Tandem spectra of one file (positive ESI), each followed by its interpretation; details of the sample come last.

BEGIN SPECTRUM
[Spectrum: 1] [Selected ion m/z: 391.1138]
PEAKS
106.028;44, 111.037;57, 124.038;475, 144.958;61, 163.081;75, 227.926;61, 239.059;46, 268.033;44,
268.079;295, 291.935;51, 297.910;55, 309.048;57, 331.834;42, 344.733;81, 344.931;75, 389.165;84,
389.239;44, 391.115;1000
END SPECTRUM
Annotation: Main product ions: 268.079 C12H14NO6+, 124.038 C6H6NO2+, 106.028 C6H4NO+. [M+H]+ of C18H18N2O8; best candidate, uncertain: O=C(OC1C(O)C(O)C(OC(=O)c2cccnc2)C(O)C1O)c1cccnc1. (p = 0.68). RT 2.0 min.
Ranked candidates for C18H18N2O8 [M+H]+: O=C(OC1C(O)C(O)C(OC(=O)c2cccnc2)C(O)C1O)c1cccnc1: 68% | something else: 32%

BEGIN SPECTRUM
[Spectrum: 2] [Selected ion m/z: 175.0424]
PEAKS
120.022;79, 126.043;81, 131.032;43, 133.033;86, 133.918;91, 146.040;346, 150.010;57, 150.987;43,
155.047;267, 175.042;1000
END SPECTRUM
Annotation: Tentative composition C7H11O3S+. This ion alone may not settle the call. RT 2.2 min.

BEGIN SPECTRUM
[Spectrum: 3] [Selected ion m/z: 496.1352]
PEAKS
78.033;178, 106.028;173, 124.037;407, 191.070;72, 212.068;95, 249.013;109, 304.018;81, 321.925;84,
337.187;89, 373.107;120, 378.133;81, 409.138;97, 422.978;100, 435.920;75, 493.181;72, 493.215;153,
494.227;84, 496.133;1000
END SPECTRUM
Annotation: Small ions: 78.033 C5H4N+. Candidate ion formulas, none certain: C22H27NO10P+ (score 0.14, explains 60%). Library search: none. RT 2.4 min.

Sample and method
Source: Homo sapiens
Mass spectrometer: maXis impact HD
Study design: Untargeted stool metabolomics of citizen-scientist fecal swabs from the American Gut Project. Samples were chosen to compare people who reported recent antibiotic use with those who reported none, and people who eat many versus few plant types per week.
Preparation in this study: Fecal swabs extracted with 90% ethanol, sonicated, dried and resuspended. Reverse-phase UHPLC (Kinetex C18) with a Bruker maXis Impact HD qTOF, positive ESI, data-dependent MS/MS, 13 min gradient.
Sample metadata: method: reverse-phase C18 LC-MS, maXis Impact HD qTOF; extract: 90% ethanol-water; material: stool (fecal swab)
Project: American Gut Phase 1 - Metabolomics
